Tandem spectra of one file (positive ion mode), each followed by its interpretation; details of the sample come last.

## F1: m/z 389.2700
strong (>30%): 325.252 [C23H33O+] 371.258 [C24H35O3+]
medium (5-30%): 147.118 175.147 [C13H19+] 213.166 326.264 353.246 [C24H33O2+] 355.260 372.259 389.266 [C24H37O4+ (precursor)]
Assignment: Tentatively 3,12-Diketocholanic acid, CC(CCC(=O)O)C1CCC2C3CCC4CC(=O)CCC4(C)C3CC(=O)C12C or a related isomer (C24H36O4, [M+H]+). Class: Steroids and steroid derivatives. Confidence 0.50. tR 5.1 min.
Ranked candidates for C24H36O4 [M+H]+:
  3,12-Diketocholanic acid, CC(CCC(=O)O)C1CCC2C3CCC4CC(=O)CCC4(C)C3CC(=O)C12C 0.32
  7,12-Dioxo-5beta-cholan-24-oic acid, CC(CCC(=O)O)C1CCC2C3C(=O)CC4CCCCC4(C)C3CC(=O)C12C 0.05
  something else 0.63

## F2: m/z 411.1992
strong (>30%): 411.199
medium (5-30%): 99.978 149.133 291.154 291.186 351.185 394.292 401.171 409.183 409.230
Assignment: Ion formula probably C19H32NaO8+. A better scan would help confirm this. tR 5.1 min.

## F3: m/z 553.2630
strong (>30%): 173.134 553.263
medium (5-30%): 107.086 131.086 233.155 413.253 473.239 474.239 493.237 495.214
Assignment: Ion formula probably C26H42NaO11+. A better scan would help confirm this. tR 5.1 min.

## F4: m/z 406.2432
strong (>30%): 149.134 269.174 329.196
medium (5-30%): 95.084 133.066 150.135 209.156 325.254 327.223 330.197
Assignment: Ion formula probably C19H36NO8+. Much of the strong signal is not assigned to this ion. tR 5.1 min.

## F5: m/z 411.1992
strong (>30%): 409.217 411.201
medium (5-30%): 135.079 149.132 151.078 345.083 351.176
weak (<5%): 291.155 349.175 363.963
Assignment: Ion formula probably C19H32NaO8+. tR 5.1 min.

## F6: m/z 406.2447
strong (>30%): 149.133 [C11H17+] 329.196 [C17H29O6+]
medium (5-30%): 107.086 [C8H11+] 207.178 225.153 267.200 269.175 [C15H25O4+] 275.117 326.255 371.255
Assignment: Ion formula probably C19H36NO8+. A better scan would help confirm this. Confidence 0.79. tR 5.1 min.

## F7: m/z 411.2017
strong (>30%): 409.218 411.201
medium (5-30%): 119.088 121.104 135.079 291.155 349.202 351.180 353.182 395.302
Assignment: Ion formula probably C19H32NaO8+. A better scan would help confirm this. tR 5.2 min.

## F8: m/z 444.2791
strong (>30%): 168.033 [C4H10NO4S+] 444.279 [C23H42NO5S+ (precursor)]
weak (<5%): 138.022 [C3H8NO3S+] 168.004 169.036 170.027 [C7H8NO2S+] 178.050 [C9H8NO3+] 334.880 344.224 [C18H34NO3S+] 386.235 [C20H36NO4S+]
Assignment: Ion formula probably C23H42NO5S+. Confidence 0.60. tR 5.2 min.

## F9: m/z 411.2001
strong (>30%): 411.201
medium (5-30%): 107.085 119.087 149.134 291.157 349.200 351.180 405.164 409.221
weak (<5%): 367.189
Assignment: Ion formula C19H32NaO8+; adduct and structure open. A better scan would help confirm this. tR 5.2 min.

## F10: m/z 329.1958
strong (>30%): 149.133 [C11H17+]
medium (5-30%): 82.073 85.063 93.074 99.986 107.088 150.136 209.151 254.250 257.104
Assignment: Likely formula C17H28O6 ([M+H]+, ion C17H29O6+). Confidence 0.80. tR 5.2 min.

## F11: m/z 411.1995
strong (>30%): 411.199 [C19H32NaO8+ (precursor)]
medium (5-30%): 149.133 [C11H17+] 351.179 409.223
weak (<5%): 93.067 107.085 [C8H11+] 209.159 291.157 352.167 405.170
Assignment: Ion formula probably C19H32NaO8+. Confidence 0.58. tR 5.2 min.

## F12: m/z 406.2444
strong (>30%): 149.133 [C11H17+] 329.196 [C17H29O6+]
medium (5-30%): 93.070 [C7H9+] 107.087 121.100 150.138 267.196 [C16H27O3+] 269.182 327.213 330.199
Assignment: Ion formula probably C19H36NO8+. A better scan would help confirm this. Confidence 0.89. tR 5.2 min.

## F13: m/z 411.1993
strong (>30%): 411.198 [C19H32NaO8+ (precursor)]
medium (5-30%): 149.133 [C11H17+] 351.178 [C17H28NaO6+] 409.220
weak (<5%): 79.054 [C6H7+] 93.070 [C7H9+] 291.160 [C17H23O4+] 352.177 353.174 405.168
Assignment: Likely formula C19H32O8 ([M+Na]+, ion C19H32NaO8+). Class: Carboxylic acids and derivatives. Confidence 0.94. tR 5.2 min.

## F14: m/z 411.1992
strong (>30%): 411.200 [C19H32NaO8+ (precursor)]
medium (5-30%): 149.133 [C11H17+] 351.179 409.218
weak (<5%): 108.089 121.103 171.088 291.157 349.199 [C18H30NaO5+] 405.157
Assignment: Ion formula probably C19H32NaO8+. Confidence 0.82. tR 5.3 min.

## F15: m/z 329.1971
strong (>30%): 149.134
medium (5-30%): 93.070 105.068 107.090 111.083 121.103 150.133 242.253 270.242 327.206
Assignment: Ion formula probably C17H29O6+. A better scan would help confirm this. tR 5.3 min.

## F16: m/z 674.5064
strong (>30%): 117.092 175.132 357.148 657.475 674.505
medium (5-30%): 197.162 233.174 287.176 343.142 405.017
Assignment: Ion formula probably C33H72NO12+. A better scan would help confirm this. tR 5.3 min.

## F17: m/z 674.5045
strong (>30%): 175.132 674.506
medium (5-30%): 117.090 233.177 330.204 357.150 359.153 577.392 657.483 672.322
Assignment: Ion formula C33H72NO12+; adduct and structure open. A better scan would help confirm this. tR 5.3 min.

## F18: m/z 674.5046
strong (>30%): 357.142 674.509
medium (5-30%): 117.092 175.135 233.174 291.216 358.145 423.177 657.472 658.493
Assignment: Small ions: 117.092 C6H13O2+. Formula: undetermined. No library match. tR 5.3 min.

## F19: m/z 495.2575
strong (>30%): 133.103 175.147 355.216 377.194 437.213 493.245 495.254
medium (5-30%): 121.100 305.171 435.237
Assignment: Ion formula probably C24H40NaO9+. A better scan would help confirm this. tR 5.3 min.

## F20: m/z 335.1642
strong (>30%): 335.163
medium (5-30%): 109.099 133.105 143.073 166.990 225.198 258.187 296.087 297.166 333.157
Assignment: Ion formula probably C17H28NaO3S+. Another ion of the same compound would help confirm this. tR 5.3 min.

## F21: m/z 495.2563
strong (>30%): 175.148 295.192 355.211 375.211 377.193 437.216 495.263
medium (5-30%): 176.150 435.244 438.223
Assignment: Formula: undetermined. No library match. tR 5.3 min.

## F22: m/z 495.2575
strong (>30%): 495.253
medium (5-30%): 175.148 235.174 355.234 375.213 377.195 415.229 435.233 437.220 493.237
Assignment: Ion formula probably C24H40NaO9+. A better scan would help confirm this. tR 5.4 min.

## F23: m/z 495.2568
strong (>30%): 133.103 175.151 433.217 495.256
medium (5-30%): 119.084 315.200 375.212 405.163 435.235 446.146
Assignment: Ion formula probably C24H40NaO9+. A better scan would help confirm this. Much of the strong signal is not assigned to this ion. tR 5.4 min.

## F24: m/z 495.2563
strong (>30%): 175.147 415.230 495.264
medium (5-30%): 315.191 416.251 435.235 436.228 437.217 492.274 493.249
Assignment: Precursor loses C2H4O2 to 435.235, C6H12O6 to 315.191. Formula: undetermined. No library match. tR 5.4 min.

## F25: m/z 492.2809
strong (>30%): 175.148 [C13H19+] 415.232 [C21H35O8+]
medium (5-30%): 119.085 [C9H11+] 133.103 147.116 [C11H15+] 176.153 413.250 [C22H37O7+] 416.235 435.234 444.151
Assignment: Likely formula C23H38O10 ([M+NH4]+, ion C23H42NO10+). Confidence 0.82. tR 5.4 min.
Ranked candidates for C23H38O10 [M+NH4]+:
  (4,6,7,9-tetraacetyloxy-5-propyldecan-2-yl) acetate, CCCC(C(CC(C)OC(C)=O)OC(C)=O)C(OC(C)=O)C(CC(C)OC(C)=O)OC(C)=O 0.09
  CCCC(CC(CC(CC(CC(C)OC(C)=O)OC(C)=O)OC(C)=O)OC(C)=O)OC(C)=O (in silico) 0.05
  something else 0.86

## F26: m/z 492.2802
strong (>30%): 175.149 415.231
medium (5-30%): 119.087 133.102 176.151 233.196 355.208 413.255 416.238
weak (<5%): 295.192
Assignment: Ion formula C23H42NO10+; adduct and structure open. A better scan would help confirm this. tR 5.4 min.

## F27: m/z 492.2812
strong (>30%): 175.148 [C13H19+] 415.234 [C21H35O8+]
medium (5-30%): 119.087 133.102 147.117 [C11H15+] 176.150 353.231 [C20H33O5+] 355.210 [C19H31O6+] 416.237
weak (<5%): 426.137
Assignment: Likely formula C23H38O10 ([M+NH4]+, ion C23H42NO10+). Confidence 0.85. tR 5.4 min.
Ranked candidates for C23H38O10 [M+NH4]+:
  (4,6,7,9-tetraacetyloxy-5-propyldecan-2-yl) acetate, CCCC(C(CC(C)OC(C)=O)OC(C)=O)C(OC(C)=O)C(CC(C)OC(C)=O)OC(C)=O 0.09
  CCCC(CC(CC(CC(CC(C)OC(C)=O)OC(C)=O)OC(C)=O)OC(C)=O)OC(C)=O (in silico) 0.05
  something else 0.86

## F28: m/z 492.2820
strong (>30%): 175.149 [C13H19+] 415.233 [C21H35O8+]
medium (5-30%): 119.086 [C9H11+] 133.102 147.118 [C11H15+] 176.151 233.189 [C16H25O+] 235.170 [C15H23O2+] 355.211 [C19H31O6+] 416.237
Assignment: Likely formula C23H38O10 ([M+NH4]+, ion C23H42NO10+). Class: Carboxylic acids and derivatives. Confidence 0.85. tR 5.4 min.
Ranked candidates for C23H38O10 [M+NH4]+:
  (4,6,7,9-tetraacetyloxy-5-propyldecan-2-yl) acetate, CCCC(C(CC(C)OC(C)=O)OC(C)=O)C(OC(C)=O)C(CC(C)OC(C)=O)OC(C)=O 0.09
  CCCC(CC(CC(CC(CC(C)OC(C)=O)OC(C)=O)OC(C)=O)OC(C)=O)OC(C)=O (in silico) 0.05
  something else 0.86

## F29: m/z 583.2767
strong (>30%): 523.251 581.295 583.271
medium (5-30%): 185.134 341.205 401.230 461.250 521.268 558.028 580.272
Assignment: Ion formula probably C29H43O12+. A better scan would help confirm this. tR 5.5 min.

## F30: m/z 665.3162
strong (>30%): 605.291 [C30H46NaO11+] 665.316 [C32H50NaO13+ (precursor)]
medium (5-30%): 103.039 [C4H7O3+] 128.062 [C10H8+•] 147.110 335.169 336.161 357.149 369.190 [C19H29O7+] 662.408
Assignment: Ion formula probably C32H50NaO13+. A better scan would help confirm this. Confidence 0.81. tR 5.5 min.

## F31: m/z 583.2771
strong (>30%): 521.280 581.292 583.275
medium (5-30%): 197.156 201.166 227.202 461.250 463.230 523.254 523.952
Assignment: Precursor loses C2H4O2 to 523.254. Formula: undetermined. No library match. tR 5.5 min.

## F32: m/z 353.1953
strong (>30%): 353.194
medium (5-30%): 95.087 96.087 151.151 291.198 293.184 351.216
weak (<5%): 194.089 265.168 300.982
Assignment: Ion formula C17H30NaO6+; adduct and structure open. A better scan would help confirm this. tR 5.5 min.

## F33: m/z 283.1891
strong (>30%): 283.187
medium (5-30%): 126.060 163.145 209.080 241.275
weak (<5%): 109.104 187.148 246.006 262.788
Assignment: Ion formula probably C14H28NaO4+. A better scan would help confirm this. tR 5.5 min.

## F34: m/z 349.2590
strong (>30%): 199.170 [C12H23O2+]
medium (5-30%): 81.071 [C6H9+] 95.085 [C7H11+] 151.148 [C11H19+] 200.174 211.169 271.188 [C15H27O4+]
weak (<5%): 109.103 152.152 272.202
Assignment: [M+H]+ of C18H36O6, probably 2-[2-[2-(2-hydroxyethoxy)ethoxy]ethoxy]ethyl decanoate, CCCCCCCCCC(=O)OCCOCCOCCOCCO. Confidence 0.71. tR 5.6 min.
Ranked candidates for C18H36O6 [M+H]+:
  2-[2-[2-(2-hydroxyethoxy)ethoxy]ethoxy]ethyl decanoate, CCCCCCCCCC(=O)OCCOCCOCCOCCO 0.71
  something else 0.29

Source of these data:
Species: Homo sapiens
Instrument: maXis
Study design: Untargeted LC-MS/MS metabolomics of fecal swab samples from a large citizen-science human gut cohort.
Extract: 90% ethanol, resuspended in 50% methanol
Material: feces
Clinical group: unhealthy (not otherwise specified)
Data set: AmericanGut3K dataset
Accession: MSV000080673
